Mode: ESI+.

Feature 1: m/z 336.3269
# large (above 50% of base peak)
336.3264 [C22H42NO+ precursor]
# medium (15-50%)
319.2993 [C22H39O+]
# small (below 15%)
57.0729 / 67.0578 / 69.0743 / 81.0716 / 83.0880 / 93.0711 / 95.0868 / 109.1042 / 111.1176 [C8H15+] / 121.1021 [C9H13+] / 123.1153 / 128.1042 / 133.0992 / 135.1162 [C10H15+] / 147.1179 / 161.1314 / 184.1714 / 189.1655 / 221.1862 / 221.2314 / 226.2198 / 235.2427 [C17H31+] / 240.2289 / 301.2904 [C22H37+] / 319.1932 / 319.2269
Assignment: The ion is C22H42NO+. A better scan would help confirm this. Estimated probability 0.98. Retention 4.2 min.

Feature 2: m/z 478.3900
# large (above 50% of base peak)
88.1138 / 461.3621 [C29H49O4+] / 478.3870 [C29H52NO4+ precursor]
# medium (15-50%)
443.3516 [C29H47O3+]
# small (below 15%)
383.3313 [C27H43O+] / 397.3466 [C28H45O+] / 401.3424 [C27H45O2+] / 425.3440 [C29H45O2+]
Assignment: Best ion formula, uncertain: C29H52NO4+. Estimated probability 0.73. Retention 4.3 min.

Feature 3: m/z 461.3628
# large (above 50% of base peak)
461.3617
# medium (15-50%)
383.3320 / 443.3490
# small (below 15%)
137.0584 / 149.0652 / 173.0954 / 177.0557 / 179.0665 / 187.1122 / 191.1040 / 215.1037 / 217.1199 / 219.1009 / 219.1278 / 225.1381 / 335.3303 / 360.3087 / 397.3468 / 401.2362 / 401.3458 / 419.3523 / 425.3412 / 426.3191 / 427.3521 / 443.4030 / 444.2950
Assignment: C29H49O4+; most likely C29H48O4 as [M+H]+. No structure assigned. Retention 4.3 min.

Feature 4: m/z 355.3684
# large (above 50% of base peak)
338.3408 [C22H44NO+]
# medium (15-50%)
303.3047 / 321.3156
# small (below 15%)
69.0724 / 83.0873 / 97.1027 / 121.1011 [C9H13+] / 135.1168 [C10H15+] / 149.1325 [C11H17+] / 355.3682 [C22H47N2O+ precursor]
Assignment: Best ion formula, uncertain: C22H47N2O+. Estimated probability 0.81. Retention 4.4 min.

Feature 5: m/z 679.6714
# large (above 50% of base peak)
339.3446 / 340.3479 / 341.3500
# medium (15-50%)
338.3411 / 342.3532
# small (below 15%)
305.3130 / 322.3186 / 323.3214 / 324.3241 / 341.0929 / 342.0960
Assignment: Best ion formula, uncertain: C43H87N2O3+. A better scan would help confirm this. Retention 4.4 min.

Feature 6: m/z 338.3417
# large (above 50% of base peak)
303.3042 [C22H39+] / 321.3143 [C22H41O+] / 338.3407 [C22H44NO+ precursor]
# medium (15-50%)
69.0730 / 83.0877 / 95.0870 / 97.1021 [C7H13+] / 121.1018 [C9H13+] / 135.1173 [C10H15+] / 149.1327 [C11H17+]
# small (below 15%)
55.0587 / 57.0742 / 81.0722 / 109.1022 / 111.1171 [C8H15+] / 114.0920 [C6H12NO+] / 123.1174 [C9H15+] / 125.0965 [C8H13O+] / 128.1072 [C7H14NO+] / 139.1120 [C9H15O+] / 163.1485 [C12H19+] / 177.1639 [C13H21+] / 212.2012 [C13H26NO+] / 226.2168 [C14H28NO+] / 240.2322 [C15H30NO+] / 254.2479 [C16H32NO+] / 268.2636 [C17H34NO+] / 282.2794 [C18H36NO+]
Assignment: A weak lead: FA 22:1 amide, C22H43NO, [M+H]+. Estimated probability 0.51. Retention 4.4 min.

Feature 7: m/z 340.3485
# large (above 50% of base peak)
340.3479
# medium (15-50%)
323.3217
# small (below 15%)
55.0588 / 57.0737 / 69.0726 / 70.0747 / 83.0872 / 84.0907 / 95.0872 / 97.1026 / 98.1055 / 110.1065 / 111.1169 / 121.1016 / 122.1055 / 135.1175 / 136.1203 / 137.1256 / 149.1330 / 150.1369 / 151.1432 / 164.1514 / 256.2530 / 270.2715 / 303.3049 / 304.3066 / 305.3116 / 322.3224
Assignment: The ion is C22H44NO+. What was isolated is the M+2 isotope of that ion. Retention 4.4 min.

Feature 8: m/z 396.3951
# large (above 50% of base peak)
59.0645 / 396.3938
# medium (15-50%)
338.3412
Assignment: Best ion formula, uncertain: C24H50N3O+. Another ion of the same compound would help confirm this. Some main peaks are unassigned, so the spectrum may be mixed. Retention 4.4 min.

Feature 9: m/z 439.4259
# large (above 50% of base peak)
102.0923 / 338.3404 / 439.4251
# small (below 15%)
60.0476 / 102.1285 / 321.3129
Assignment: Tentative formulas, best first: C27H55N2O2+ 0.52. If right, neutral C27H54N2O2, [M+H]+. Under C27H55N2O2+: assigned ions: 338.3404 C22H44NO+, 102.1285 C6H16N+, 102.0923 C5H12NO+. Retention 4.4 min.

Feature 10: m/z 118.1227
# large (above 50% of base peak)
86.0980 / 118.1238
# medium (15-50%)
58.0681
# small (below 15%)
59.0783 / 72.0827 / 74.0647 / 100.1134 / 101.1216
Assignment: Best ion formula, uncertain: C6H16NO+. This spectrum alone may not be enough to confirm it. Some main peaks are unassigned, so the spectrum may be mixed. Retention 4.6 min.

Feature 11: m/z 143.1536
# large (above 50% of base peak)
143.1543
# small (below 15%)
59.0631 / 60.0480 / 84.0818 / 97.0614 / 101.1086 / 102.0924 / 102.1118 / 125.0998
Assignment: Best ion formula, uncertain: C8H19N2+. This spectrum alone may not be enough to confirm it. Retention 4.6 min.

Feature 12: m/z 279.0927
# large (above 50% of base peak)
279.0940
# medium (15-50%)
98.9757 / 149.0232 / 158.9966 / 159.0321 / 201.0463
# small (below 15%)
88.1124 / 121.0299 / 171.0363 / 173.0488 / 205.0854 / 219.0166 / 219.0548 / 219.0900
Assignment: The ion is C18H16OP+. Some main peaks are unassigned, so the spectrum may be mixed. Retention 4.6 min.

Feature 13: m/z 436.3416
# large (above 50% of base peak)
149.0234 [C8H5O3+] / 376.2884 / 391.2822 [C24H39O4+] / 419.3167 [C26H43O4+]
# medium (15-50%)
419.3907
# small (below 15%)
71.0886 / 127.1483 [C9H19+] / 167.0314 / 275.1636 / 293.1736 [C17H25O4+] / 374.2698 [C23H36NO3+]
Assignment: Best ion formula, uncertain: C26H46NO4+. Another ion of the same compound would help confirm this. Estimated probability 0.82. Retention 4.7 min.

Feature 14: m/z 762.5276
# large (above 50% of base peak)
311.2584 [C19H35O3+] / 337.2745 [C21H37O3+] / 745.5054 [C40H74O10P+] / 762.5302 [C40H77NO10P+ precursor]
# medium (15-50%)
727.4953 [C40H72O9P+]
# small (below 15%)
285.2435 [C17H33O3+] / 313.2734 [C19H37O3+] / 335.2643 / 363.2877 [C23H39O3+] / 573.4930 / 709.4880
Assignment: Best ion formula, uncertain: C40H77NO10P+. Retention 4.7 min.

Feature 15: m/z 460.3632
# large (above 50% of base peak)
383.3151 [C23H43O4+] / 460.3622 [C25H50NO6+ precursor]
# medium (15-50%)
159.0648 [C7H11O4+]
# small (below 15%)
313.2762 / 425.3188 / 443.3121
Assignment: Best ion formula, uncertain: C25H50NO6+. Retention 4.7 min.

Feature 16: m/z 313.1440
# large (above 50% of base peak)
91.0555 / 149.0230 [C8H5O3+] / 313.1437 [C19H21O4+ precursor]
# medium (15-50%)
205.0852 [C12H13O3+]
# small (below 15%)
59.0620 / 278.2260 / 296.1917 / 296.2316
Assignment: Best ion formula, uncertain: C19H21O4+. This spectrum alone may not be enough to confirm it. Estimated probability 0.66. Retention 4.7 min.
Ranked candidates for C19H20O4 [M+H]+: Benzyl butyl phthalate, CCCCOC(=O)c1ccccc1C(=O)OCc1ccccc1, p=0.55; something else, p=0.45

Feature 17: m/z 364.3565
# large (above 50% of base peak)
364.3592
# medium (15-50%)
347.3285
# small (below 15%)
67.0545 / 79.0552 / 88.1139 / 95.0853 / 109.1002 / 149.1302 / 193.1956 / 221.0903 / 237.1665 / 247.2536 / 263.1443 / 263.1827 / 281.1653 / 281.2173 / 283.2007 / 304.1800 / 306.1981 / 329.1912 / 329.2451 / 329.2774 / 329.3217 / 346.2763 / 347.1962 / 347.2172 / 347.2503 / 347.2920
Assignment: Best ion formula, uncertain: C24H46NO+. Retention 4.7 min.

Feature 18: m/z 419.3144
# large (above 50% of base peak)
149.0234 [C8H5O3+] / 419.3154 [C26H43O4+ precursor]
# medium (15-50%)
127.1480 [C9H19+] / 275.1650 [C17H23O3+]
# small (below 15%)
57.0731 / 71.0882 / 85.1019 [C6H13+] / 167.0339 [C8H7O4+] / 293.1757 [C17H25O4+]
Assignment: Likely Diisononyl phthalate, CC(C)CCCCCCOC(=O)c1ccccc1C(=O)OCCCCCCC(C)C or a close isomer (C26H42O4, [M+H]+). Class: Benzene and substituted derivatives. Estimated probability 0.88. Retention 4.8 min.
Ranked candidates for C26H42O4 [M+H]+: Diisononyl phthalate, CC(C)CCCCCCOC(=O)c1ccccc1C(=O)OCCCCCCC(C)C, p=0.38; Bis(3,5,5-trimethylhexyl) phthalate, CC(CCOC(=O)c1ccccc1C(=O)OCCC(C)CC(C)(C)C)CC(C)(C)C, p=0.08; something else, p=0.54

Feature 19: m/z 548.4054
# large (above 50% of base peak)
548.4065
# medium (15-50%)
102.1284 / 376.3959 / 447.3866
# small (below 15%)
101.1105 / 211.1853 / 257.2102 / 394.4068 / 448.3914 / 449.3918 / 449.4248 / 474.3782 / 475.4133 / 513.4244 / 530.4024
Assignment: Best ion formula, uncertain: C29H59NO6P+. This spectrum alone may not be enough to confirm it. Retention 4.8 min.

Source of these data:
Sample origin: Homo sapiens
This injection: genotype: ACADM knockdown (shACADM4); strain: GSC 8-11; material: cultured cells
Title: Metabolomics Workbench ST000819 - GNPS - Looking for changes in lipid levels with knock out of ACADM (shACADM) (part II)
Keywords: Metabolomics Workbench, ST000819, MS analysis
